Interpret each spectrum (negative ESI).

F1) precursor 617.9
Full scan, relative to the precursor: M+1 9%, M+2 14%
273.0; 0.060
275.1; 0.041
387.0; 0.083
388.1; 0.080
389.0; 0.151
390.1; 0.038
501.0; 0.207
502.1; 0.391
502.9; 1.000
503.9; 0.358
Likely inorganic or metal-containing ion. A better scan would help confirm this. Confidence 0.78. Eluted at 575 s. Energy setting: 35.

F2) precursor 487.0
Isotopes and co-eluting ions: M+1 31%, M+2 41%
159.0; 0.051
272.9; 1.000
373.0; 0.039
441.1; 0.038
Likely inorganic or metal-containing ion. Confidence 0.65. Eluted at 614 s. Energy setting: 35.

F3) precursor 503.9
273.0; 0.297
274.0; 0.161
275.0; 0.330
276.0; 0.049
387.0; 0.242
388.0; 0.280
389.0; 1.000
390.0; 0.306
Likely inorganic or metal-containing ion. Confidence 0.65. Eluted at 606 s. Energy setting: 35.

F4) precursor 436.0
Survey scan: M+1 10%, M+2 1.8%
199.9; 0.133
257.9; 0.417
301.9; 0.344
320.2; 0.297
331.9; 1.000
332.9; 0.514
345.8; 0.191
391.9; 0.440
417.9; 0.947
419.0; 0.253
Likely inorganic or metal-containing ion. Confidence 0.65. Eluted at 811 s. Energy setting: 35.

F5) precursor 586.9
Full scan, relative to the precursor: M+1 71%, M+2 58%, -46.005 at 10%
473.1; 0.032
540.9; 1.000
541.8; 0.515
Likely inorganic or metal-containing ion. Confidence 0.65. Eluted at 592 s. Energy setting: 35.

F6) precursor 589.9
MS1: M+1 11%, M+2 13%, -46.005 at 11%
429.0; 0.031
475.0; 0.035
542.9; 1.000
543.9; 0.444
Likely inorganic or metal-containing ion. Confidence 0.65. Eluted at 587 s. Energy setting: 35.

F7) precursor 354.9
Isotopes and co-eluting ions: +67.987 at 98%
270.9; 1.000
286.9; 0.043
Likely inorganic or metal-containing ion. Confidence 0.65. Eluted at 644 s. Energy setting: 35.

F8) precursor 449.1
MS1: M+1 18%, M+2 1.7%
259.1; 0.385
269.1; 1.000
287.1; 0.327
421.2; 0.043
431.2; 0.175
Best ion formula, uncertain: C21H21O11-. A better scan would help confirm this. Confidence 0.70. Eluted at 2368 s. Energy setting: 35.

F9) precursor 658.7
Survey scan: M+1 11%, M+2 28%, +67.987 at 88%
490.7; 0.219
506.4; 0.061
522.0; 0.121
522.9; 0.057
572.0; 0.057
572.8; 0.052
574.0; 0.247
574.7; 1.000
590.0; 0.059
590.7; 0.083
Likely inorganic or metal-containing ion. Confidence 0.65. Eluted at 646 s. Energy setting: 35.

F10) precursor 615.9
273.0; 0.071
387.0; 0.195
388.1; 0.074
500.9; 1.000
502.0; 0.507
Likely inorganic or metal-containing ion. Confidence 0.65. Eluted at 569 s. Energy setting: 35.

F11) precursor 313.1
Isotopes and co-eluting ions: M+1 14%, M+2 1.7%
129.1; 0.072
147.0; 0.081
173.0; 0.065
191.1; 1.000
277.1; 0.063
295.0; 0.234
Likely inorganic or metal-containing ion. A better scan would help confirm this. Confidence 0.78. Eluted at 2127 s. Energy setting: 35.

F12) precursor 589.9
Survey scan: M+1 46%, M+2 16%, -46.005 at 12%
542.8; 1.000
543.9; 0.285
Likely inorganic or metal-containing ion. Confidence 0.65. Eluted at 576 s. Energy setting: 35.

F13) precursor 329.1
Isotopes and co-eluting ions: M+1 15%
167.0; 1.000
[M-H]- of C14H18O9; a weak lead is Vanillic acid 4-beta-d-glucoside, COc1cc(C(=O)O)ccc1OC1OC(CO)C(O)C(O)C1O or something close to it. Confidence 0.62. Eluted at 2242 s. Energy setting: 35.
Structure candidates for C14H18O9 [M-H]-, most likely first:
  Vanillic acid 4-beta-d-glucoside, COc1cc(C(=O)O)ccc1OC1OC(CO)C(O)C(O)C1O: 0.09
  Woodorien, COC(=O)c1ccc(O)c(OC2OC(CO)C(O)C(O)C2O)c1: 0.04
  Methyl 6-glucosyloxysalicylate, COC(=O)c1c(O)cccc1OC1OC(CO)C(O)C(O)C1O: 0.03
  none of these: 0.84

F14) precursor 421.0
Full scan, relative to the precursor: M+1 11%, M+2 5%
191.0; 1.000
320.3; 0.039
Likely inorganic or metal-containing ion. A better scan would help confirm this. Confidence 0.78. Eluted at 810 s. Energy setting: 35.

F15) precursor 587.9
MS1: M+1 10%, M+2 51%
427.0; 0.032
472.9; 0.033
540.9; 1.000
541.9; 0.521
Likely inorganic or metal-containing ion. Confidence 0.65. Eluted at 569 s. Energy setting: 35.

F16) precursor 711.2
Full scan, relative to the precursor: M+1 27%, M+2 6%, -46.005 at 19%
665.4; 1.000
Best ion formula, uncertain: C25H43O23-. This ion alone may not settle the call. Eluted at 1035 s. Energy setting: 35.

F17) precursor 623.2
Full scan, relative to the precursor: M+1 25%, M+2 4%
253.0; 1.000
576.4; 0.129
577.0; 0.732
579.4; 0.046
Best ion formula, uncertain: C28H31O16-. Confidence 0.53. Eluted at 2237 s. Energy setting: 35.

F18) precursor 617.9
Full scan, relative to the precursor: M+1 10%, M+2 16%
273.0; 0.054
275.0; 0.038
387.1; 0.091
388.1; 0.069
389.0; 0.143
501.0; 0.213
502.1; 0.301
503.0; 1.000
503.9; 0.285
Likely inorganic or metal-containing ion. Confidence 0.80. Eluted at 601 s. Energy setting: 35.

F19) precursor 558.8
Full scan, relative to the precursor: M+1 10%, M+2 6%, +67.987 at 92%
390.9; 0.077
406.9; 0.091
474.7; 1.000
Likely inorganic or metal-containing ion. Confidence 0.65. Eluted at 642 s. Energy setting: 35.

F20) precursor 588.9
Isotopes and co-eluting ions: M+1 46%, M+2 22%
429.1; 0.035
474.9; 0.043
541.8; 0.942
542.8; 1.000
Likely inorganic or metal-containing ion. Confidence 0.65. Eluted at 567 s. Energy setting: 35.

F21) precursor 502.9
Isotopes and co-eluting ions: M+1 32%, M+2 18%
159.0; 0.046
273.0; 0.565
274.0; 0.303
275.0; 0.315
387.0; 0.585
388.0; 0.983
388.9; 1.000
Likely inorganic or metal-containing ion. Confidence 0.65. Eluted at 603 s. Energy setting: 35.

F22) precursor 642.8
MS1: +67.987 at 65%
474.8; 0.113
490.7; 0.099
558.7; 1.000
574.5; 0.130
Likely inorganic or metal-containing ion. Confidence 0.65. Eluted at 641 s. Energy setting: 35.

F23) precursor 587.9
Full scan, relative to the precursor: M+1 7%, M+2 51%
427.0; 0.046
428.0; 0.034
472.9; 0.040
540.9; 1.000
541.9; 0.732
Likely inorganic or metal-containing ion. Confidence 0.65. Eluted at 590 s. Energy setting: 35.

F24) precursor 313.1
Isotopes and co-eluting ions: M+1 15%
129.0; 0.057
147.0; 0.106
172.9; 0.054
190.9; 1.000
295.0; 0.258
Likely inorganic or metal-containing ion. Confidence 0.65. Eluted at 2166 s. Energy setting: 35.

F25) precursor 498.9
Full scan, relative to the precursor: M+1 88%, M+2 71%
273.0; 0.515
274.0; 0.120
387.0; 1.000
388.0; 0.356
Likely inorganic or metal-containing ion. Confidence 0.65. Eluted at 579 s. Energy setting: 35.

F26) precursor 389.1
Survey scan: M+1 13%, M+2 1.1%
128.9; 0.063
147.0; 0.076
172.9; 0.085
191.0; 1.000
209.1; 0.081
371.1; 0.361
Likely inorganic or metal-containing ion. A better scan would help confirm this. Confidence 0.78. Eluted at 1707 s. Energy setting: 35.

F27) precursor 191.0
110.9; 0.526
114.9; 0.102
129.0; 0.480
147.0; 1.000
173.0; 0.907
Likely inorganic or metal-containing ion. Confidence 0.65. Eluted at 1791 s. Energy setting: 35.

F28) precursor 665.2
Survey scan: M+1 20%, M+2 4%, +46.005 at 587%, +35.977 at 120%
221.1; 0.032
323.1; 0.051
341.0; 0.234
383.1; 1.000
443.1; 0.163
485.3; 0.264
Best ion formula, uncertain: C24H41O21-. A better scan would help confirm this. Eluted at 1084 s. Energy setting: 35.

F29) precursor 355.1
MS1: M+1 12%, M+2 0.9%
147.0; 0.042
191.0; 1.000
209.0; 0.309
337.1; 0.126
Likely inorganic or metal-containing ion. Confidence 0.65. Eluted at 2012 s. Energy setting: 35.

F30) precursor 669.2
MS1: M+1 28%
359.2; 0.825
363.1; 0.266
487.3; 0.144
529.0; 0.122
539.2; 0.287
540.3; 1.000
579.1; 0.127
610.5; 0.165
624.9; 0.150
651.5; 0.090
Best ion formula, uncertain: C34H36Cl3N4O4-. A better scan would help confirm this. Eluted at 1666 s. Energy setting: 35.

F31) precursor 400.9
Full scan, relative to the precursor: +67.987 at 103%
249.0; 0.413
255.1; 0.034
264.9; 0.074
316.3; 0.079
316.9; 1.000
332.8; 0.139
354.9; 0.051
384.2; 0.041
Likely inorganic or metal-containing ion. Confidence 0.65. Eluted at 632 s. Energy setting: 35.

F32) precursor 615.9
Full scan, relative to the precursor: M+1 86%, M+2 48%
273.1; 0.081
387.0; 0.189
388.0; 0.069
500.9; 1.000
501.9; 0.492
Likely inorganic or metal-containing ion. Confidence 0.65. Eluted at 593 s. Energy setting: 35.

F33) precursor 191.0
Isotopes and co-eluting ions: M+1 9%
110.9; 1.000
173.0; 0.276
Likely inorganic or metal-containing ion. Confidence 0.65. Eluted at 889 s. Energy setting: 35.

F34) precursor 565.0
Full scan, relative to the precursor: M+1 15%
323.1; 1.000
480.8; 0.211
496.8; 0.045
[M-H]- of C15H24N2O17P2; a weak lead is Uridine diphosphate glucose, O=c1nc(O)ccn1C1OC(COP(=O)(O)OP(=O)(O)OC2OC(CO)C(O)C(O)C2O)C(O)C1O or something close to it. Confidence 0.56. Eluted at 638 s. Energy setting: 35.
Structure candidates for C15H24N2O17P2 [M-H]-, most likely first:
  Uridine diphosphate glucose, O=c1nc(O)ccn1C1OC(COP(=O)(O)OP(=O)(O)OC2OC(CO)C(O)C(O)C2O)C(O)C1O: 0.56
  none of these: 0.44

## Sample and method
Listed for the study as a whole: food metagenome, blank sample
Mass spectrometer: LTQ-FT (Thermo Fisher Scientific)
Run details: organism: food metagenome; food: Tofu
Dataset: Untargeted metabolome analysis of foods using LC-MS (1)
